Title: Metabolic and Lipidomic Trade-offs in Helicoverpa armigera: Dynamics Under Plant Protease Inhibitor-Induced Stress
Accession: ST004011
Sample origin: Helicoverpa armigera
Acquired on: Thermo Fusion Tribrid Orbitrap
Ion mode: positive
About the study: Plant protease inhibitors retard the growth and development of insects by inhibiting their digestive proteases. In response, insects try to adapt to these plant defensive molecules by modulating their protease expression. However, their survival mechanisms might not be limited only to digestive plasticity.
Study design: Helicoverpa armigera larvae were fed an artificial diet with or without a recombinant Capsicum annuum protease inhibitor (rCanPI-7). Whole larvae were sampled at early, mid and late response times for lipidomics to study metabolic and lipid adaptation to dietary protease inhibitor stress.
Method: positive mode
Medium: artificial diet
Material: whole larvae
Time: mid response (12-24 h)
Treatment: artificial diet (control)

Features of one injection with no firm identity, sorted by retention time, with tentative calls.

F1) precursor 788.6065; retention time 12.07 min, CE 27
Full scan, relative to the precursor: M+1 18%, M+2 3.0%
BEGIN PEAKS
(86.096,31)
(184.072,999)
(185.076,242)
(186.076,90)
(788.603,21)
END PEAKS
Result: Tentative composition C44H85NO8P+. What was isolated is the M+2 isotope of that ion.

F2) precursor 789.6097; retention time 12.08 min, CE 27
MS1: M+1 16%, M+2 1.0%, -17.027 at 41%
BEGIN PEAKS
(86.096,37)
(184.072,999) = C5H15NO4P+
(185.076,335)
(186.076,247)
(187.080,28)
(789.605,23) = C43H86N2O8P+ precursor
END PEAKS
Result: Tentative composition C43H86N2O8P+.

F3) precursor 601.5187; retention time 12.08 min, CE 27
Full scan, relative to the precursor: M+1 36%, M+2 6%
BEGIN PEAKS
(81.070,166) = C6H9+
(83.085,83) = C6H11+
(93.069,49) = C7H9+
(95.085,250) = C7H11+
(97.101,85) = C7H13+
(107.085,50) = C8H11+
(109.101,177) = C8H13+
(111.116,37) = C8H15+
(121.100,118) = C9H13+
(123.116,86) = C9H15+
(127.111,32) = C8H15O+
(133.100,32) = C10H13+
(135.116,102) = C10H15+
(137.132,50) = C10H17+
(147.116,35) = C11H15+
(149.132,66) = C11H17+
(151.147,35) = C11H19+
(161.132,31) = C12H17+
(163.147,43) = C12H19+
(165.163,21) = C12H21+
(175.147,33) = C13H19+
(177.163,20) = C13H21+
(183.173,32) = C12H23O+
(245.225,44) = C18H29+
(247.240,40) = C18H31+
(263.235,97) = C18H31O+
(265.251,78) = C18H33O+
(339.287,47) = C21H39O3+
(383.313,116) = C23H43O4+
(384.316,219)
(412.347,22)
(439.375,43) = C27H51O4+
(440.379,130)
(527.479,55) = C36H63O2+ loss of C3H6O2
(545.489,80) = C36H65O3+ loss of C3H4O
(601.515,999) = C39H69O4+ precursor
END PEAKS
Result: Likely formula C39H70O5 ([M+H-H2O]+, ion C39H69O4+).

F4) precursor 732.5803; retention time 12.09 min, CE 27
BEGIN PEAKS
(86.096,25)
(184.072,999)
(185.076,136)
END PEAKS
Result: Tentative composition C41H81NO7P+. What was isolated is the M+2 isotope of that ion. The spectrum may be mixed.

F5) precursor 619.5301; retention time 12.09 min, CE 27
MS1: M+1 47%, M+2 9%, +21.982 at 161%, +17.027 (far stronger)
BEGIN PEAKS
(81.070,221) = C6H9+
(83.085,154) = C6H11+
(93.069,49) = C7H9+
(95.085,303) = C7H11+
(97.101,188) = C7H13+
(107.085,77) = C8H11+
(109.101,227) = C8H13+
(111.116,77) = C8H15+
(119.085,53) = C9H11+
(121.101,193) = C9H13+
(123.116,149) = C9H15+
(133.100,96) = C10H13+
(135.116,164) = C10H15+
(137.132,83) = C10H17+
(145.100,55) = C11H13+
(147.116,70) = C11H15+
(149.132,122) = C11H17+
(151.147,57) = C11H19+
(159.116,40) = C12H15+
(161.131,97) = C12H17+
(163.147,82) = C12H19+
(165.163,54) = C12H21+
(175.147,67) = C13H19+
(177.163,43) = C13H21+
(189.163,55) = C14H21+
(245.225,93) = C18H29+
(247.240,60) = C18H31+
(263.235,130) = C18H31O+
(265.251,79) = C18H33O+
(337.271,515) = C21H37O3+
(339.287,624) = C21H39O3+
(509.468,105) = C36H61O+
(527.479,521) = C36H63O2+ loss of C3H8O3
(545.490,329) = C36H65O3+ loss of C3H6O2
(601.515,999) = C39H69O4+ loss of H2O
(619.526,535) = C39H71O5+ precursor
END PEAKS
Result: Tentative composition C39H71O5+.

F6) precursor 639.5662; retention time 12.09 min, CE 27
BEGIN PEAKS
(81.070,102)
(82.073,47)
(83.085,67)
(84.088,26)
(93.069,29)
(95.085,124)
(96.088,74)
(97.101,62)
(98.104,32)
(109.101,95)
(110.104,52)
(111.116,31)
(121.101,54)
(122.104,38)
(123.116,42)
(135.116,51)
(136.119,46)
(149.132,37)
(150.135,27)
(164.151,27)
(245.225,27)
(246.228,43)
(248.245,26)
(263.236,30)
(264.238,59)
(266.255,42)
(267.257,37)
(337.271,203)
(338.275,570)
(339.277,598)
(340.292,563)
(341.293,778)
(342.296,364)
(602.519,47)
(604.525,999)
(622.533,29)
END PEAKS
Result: Mass differences fit H2O + NH3 to 604.525. Low-mass fragments fit 135.116 C10H15+, 121.101 C9H13+, 109.101 C8H13+, 97.101 C7H13+, 95.085 C7H11+, 83.085 C6H11+, 81.070 C6H9+. No confident formula. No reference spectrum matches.

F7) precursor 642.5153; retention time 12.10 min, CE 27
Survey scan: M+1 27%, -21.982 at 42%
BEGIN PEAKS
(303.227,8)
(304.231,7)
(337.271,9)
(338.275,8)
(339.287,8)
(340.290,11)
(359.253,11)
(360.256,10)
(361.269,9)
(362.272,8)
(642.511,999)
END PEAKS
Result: Tentative composition C39H70NaO5+.

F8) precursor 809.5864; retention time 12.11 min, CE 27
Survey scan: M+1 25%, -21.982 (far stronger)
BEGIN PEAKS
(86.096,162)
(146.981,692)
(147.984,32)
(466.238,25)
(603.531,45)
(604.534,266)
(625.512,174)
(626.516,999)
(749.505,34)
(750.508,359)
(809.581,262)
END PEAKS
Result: Tentatively the lipid PC 36:2 (C44H84NO8P, [M+Na]+). What was isolated is the M+1 isotope of that ion.

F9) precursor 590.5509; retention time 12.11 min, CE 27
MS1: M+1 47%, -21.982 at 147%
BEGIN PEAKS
(217.194,40) = C16H25+
(220.205,84) = C15H26N+
(234.220,999) = C16H28N+
(356.350,25)
(572.536,267) = C38H70NO2+ loss of H2O
END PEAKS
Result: Tentatively the lipid Cer 38:3;O2 (C38H71NO3, [M+H]+).

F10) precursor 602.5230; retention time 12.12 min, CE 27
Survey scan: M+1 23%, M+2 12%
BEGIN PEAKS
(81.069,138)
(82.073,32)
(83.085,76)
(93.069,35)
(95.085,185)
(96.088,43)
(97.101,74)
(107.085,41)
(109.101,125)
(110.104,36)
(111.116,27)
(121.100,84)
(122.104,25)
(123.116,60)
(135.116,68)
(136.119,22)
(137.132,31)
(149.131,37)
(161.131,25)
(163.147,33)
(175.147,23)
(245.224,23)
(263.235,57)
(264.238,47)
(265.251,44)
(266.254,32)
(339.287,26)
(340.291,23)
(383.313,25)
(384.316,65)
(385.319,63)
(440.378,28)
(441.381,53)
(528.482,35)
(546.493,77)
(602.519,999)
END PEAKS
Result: Tentative composition C39H69O4+.

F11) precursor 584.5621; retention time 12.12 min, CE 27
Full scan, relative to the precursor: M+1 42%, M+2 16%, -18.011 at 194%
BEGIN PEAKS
(95.085,27)
(210.220,110) = C14H28N+
(228.231,141) = C14H30NO+
(238.251,30)
(256.262,41) = C16H34NO+
(283.261,26)
(285.240,54) = C17H33O3+
(311.292,24)
(313.271,27)
(339.287,48)
(356.350,72) = C22H46NO2+
(548.536,83) = C36H70NO2+ loss of 2 H2O
(549.484,50)
(566.547,999) = C36H72NO3+ loss of H2O
END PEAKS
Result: Likely the lipid Cer 36:0;O3 (C36H73NO4, [M+H]+).

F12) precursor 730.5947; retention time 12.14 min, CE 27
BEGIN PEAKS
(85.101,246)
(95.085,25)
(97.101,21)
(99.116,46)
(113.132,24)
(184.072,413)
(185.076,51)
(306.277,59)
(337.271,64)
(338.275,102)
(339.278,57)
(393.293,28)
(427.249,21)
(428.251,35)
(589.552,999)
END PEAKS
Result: Likely the lipid SM 36:2;O2 (C41H81N2O6P, [M+H]+). What was isolated is the M+1 isotope of that ion. The spectrum may be mixed.

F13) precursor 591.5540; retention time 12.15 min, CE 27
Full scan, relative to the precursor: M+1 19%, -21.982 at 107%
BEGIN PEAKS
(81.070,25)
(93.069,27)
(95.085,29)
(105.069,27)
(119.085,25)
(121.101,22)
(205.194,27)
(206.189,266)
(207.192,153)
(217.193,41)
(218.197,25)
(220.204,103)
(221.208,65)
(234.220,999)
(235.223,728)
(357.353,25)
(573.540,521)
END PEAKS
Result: Composition C38H72NO3+; not identified further. What was isolated is the M+1 isotope of that ion.

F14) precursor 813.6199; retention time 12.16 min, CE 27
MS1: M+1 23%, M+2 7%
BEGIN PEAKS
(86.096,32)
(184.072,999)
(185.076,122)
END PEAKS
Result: Likely the lipid PC 38:3 (C46H86NO8P, [M+H]+). What was isolated is the M+1 isotope of that ion.

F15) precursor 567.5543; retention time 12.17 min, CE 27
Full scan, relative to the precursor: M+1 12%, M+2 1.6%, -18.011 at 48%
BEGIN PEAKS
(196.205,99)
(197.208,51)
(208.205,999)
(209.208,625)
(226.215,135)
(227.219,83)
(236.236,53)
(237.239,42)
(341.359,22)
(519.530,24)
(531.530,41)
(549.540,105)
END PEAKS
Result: Tentatively the lipid Cer 36:1;O2 (C36H71NO3, [M+H]+). What was isolated is the M+1 isotope of that ion.
